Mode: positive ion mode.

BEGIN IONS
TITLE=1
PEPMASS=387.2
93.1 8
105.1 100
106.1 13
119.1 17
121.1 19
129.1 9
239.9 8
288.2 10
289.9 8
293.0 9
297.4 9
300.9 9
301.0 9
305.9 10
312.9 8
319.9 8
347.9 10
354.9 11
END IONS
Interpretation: Best ion formula, uncertain: C22H27O6+. This scan alone may not settle the call. Estimated probability 0.70. Retention 5.2 min.
Chance of each structure for C22H26O6 [M+H]+: Cc1ccc(C2OC3COC(c4ccc(C)cc4)OC3C(C(O)CO)O2)cc1 (0.24); Cc1ccc(C2OC3COC(c4ccccc4C)OC3C(C(O)CO)O2)cc1 (0.05); Cc1ccccc1C1OC2COC(c3ccccc3C)OC2C(C(O)CO)O1 (0.04); other (0.67)

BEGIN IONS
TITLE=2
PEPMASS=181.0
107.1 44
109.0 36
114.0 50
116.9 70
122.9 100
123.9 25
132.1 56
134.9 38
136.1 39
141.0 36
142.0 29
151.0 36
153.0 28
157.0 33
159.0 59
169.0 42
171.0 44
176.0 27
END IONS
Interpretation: Reads as inorganic or metal-containing ion. Estimated probability 0.65. Retention 5.2 min.

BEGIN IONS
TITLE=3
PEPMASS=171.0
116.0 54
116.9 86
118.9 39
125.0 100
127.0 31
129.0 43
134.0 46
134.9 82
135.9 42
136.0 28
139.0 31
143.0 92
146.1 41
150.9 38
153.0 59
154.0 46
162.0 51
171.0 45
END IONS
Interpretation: Reads as inorganic or metal-containing ion. Estimated probability 0.65. Retention 5.2 min.

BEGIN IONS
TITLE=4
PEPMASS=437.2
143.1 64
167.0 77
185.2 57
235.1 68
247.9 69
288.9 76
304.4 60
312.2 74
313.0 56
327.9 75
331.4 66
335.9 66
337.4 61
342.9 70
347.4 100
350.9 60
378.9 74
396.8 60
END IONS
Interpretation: Best ion formula, uncertain: C24H30NaO6+. Another ion of the same compound would help confirm this. Retention 5.3 min.

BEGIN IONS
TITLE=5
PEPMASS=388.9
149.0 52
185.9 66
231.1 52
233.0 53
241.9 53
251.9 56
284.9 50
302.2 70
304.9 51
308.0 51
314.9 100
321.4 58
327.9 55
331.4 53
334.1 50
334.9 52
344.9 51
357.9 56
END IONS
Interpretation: Reads as inorganic or metal-containing ion. Estimated probability 0.65. Retention 5.3 min.

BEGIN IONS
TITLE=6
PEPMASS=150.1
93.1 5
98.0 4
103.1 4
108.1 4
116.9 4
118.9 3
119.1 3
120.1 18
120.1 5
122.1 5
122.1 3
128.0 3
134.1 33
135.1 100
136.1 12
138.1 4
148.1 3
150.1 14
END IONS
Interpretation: The ion is C10H16N+. Class: Pyridines and derivatives. This scan alone may not settle the call. Estimated probability 0.98. Retention 5.4 min.

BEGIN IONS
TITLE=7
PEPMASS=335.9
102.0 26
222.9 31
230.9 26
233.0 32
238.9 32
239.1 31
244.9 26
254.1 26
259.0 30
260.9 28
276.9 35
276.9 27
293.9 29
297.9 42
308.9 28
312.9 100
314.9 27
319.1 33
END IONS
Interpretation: Reads as inorganic or metal-containing ion. Estimated probability 0.65. Retention 5.4 min.

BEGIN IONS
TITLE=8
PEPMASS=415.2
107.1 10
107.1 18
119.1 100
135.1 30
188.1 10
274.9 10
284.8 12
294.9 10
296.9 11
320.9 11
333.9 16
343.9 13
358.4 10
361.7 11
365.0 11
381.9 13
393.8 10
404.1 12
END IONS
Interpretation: Best ion formula, uncertain: C24H31O6+. This scan alone may not settle the call. Retention 5.4 min.

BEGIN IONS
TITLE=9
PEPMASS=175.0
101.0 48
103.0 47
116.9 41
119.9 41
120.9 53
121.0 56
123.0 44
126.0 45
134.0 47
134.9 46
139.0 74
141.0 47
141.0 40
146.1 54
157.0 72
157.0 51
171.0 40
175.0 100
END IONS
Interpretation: Reads as inorganic or metal-containing ion. Estimated probability 0.65. Retention 5.4 min.

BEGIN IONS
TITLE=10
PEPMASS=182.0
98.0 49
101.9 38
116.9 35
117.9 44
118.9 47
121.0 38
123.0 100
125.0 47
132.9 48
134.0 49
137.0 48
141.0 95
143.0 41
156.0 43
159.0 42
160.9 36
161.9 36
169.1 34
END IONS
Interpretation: Reads as inorganic or metal-containing ion. Estimated probability 0.65. Retention 5.5 min.

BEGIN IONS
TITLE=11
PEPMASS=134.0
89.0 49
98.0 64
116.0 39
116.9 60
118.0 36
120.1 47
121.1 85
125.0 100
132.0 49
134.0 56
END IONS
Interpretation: Reads as inorganic or metal-containing ion. This scan alone may not settle the call. Estimated probability 0.69. Retention 5.5 min.

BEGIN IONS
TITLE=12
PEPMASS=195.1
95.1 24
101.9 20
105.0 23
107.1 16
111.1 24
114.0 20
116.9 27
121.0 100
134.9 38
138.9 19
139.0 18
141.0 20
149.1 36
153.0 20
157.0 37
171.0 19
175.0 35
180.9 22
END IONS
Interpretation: Best ion formula, uncertain: C11H15O3+. This scan alone may not settle the call. Retention 5.6 min.

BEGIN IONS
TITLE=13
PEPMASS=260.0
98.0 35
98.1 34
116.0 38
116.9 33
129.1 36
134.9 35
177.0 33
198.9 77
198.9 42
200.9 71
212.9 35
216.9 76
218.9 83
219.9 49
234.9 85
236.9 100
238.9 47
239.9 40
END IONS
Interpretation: Reads as inorganic or metal-containing ion. Estimated probability 0.65. Retention 5.7 min.

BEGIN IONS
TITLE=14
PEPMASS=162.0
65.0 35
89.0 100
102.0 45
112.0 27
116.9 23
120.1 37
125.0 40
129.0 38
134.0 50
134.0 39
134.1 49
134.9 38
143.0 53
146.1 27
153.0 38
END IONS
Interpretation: Reads as inorganic or metal-containing ion. Estimated probability 0.65. Retention 5.7 min.

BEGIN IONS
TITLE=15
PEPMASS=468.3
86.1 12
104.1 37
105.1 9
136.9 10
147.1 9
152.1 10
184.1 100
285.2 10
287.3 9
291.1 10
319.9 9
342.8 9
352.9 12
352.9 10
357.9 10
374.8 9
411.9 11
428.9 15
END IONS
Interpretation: Fragment formulas: 184.1 C5H15NO4P+, 104.1 C5H14NO+, 86.1 C5H12N+. Best ion formula, uncertain: C22H47NO7P+. Class: Glycerophospholipids. Estimated probability 0.68. Retention 5.7 min.

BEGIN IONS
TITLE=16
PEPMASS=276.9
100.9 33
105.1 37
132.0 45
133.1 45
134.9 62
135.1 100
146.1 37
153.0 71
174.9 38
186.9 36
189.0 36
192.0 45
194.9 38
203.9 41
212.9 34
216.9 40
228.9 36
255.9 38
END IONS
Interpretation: Reads as inorganic or metal-containing ion. Estimated probability 0.65. Retention 5.7 min.

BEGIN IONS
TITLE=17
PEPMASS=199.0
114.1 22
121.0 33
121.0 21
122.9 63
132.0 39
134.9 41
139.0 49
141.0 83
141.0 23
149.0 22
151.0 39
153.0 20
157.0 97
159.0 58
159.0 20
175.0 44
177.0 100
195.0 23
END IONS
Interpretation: Reads as inorganic or metal-containing ion. Estimated probability 0.80. Retention 5.8 min.

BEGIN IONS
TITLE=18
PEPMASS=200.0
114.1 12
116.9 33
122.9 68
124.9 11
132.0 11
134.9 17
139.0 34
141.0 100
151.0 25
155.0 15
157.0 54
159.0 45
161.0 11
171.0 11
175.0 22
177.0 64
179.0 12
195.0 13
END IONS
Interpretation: Reads as inorganic or metal-containing ion. Estimated probability 0.80. Retention 5.9 min.

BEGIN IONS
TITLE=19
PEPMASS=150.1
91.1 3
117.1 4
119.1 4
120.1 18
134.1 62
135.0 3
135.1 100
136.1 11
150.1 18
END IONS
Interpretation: Best ion formula, uncertain: C10H16N+. This scan alone may not settle the call. Estimated probability 0.86. Retention 5.9 min.

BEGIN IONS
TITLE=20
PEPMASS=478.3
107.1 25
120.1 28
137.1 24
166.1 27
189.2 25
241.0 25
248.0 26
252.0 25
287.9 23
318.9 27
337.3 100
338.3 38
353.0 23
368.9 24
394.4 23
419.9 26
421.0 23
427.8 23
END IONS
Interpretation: Best ion formula, uncertain: C23H45NO7P+. This scan alone may not settle the call. Retention 5.9 min.

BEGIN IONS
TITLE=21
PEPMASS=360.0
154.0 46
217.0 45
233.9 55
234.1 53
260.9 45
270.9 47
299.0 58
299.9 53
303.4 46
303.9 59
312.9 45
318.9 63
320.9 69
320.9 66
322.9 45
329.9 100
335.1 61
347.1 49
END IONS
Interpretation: Reads as inorganic or metal-containing ion. Estimated probability 0.65. Retention 6.0 min.

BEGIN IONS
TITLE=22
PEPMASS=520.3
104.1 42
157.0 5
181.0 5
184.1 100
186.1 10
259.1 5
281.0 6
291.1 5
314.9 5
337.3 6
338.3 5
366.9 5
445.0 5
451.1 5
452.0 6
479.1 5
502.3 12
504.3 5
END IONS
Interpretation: A weak lead: LPC 18:2, C26H50NO7P, [M+H]+. This scan alone may not settle the call. Estimated probability 0.52. Retention 6.1 min.

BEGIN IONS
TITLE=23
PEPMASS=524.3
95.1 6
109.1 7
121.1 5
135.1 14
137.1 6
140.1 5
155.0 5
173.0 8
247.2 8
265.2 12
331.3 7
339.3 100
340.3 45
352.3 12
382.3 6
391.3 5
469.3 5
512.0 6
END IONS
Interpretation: Best ion formula, uncertain: C24H47NO9P+. Class: Glycerophospholipids. Estimated probability 0.80. Retention 6.2 min.

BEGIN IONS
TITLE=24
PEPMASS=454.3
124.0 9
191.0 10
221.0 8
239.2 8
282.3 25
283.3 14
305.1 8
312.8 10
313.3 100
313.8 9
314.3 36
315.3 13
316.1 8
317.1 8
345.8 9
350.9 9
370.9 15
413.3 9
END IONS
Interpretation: Best ion formula, uncertain: C21H45NO7P+. This scan alone may not settle the call. Retention 6.2 min.

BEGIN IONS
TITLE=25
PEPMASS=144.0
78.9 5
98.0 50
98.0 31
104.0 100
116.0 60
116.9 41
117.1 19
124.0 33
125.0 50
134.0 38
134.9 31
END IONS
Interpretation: Reads as inorganic or metal-containing ion. Estimated probability 0.65. Retention 6.2 min.

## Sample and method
Source: Homo sapiens
MS platform: maXis
Extract: ethyl acetate then methanol
Material: sputum
Method: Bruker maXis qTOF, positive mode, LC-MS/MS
Clinical group: cystic fibrosis
Data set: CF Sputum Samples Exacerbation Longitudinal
Tags: cystic fibrosis, sputum
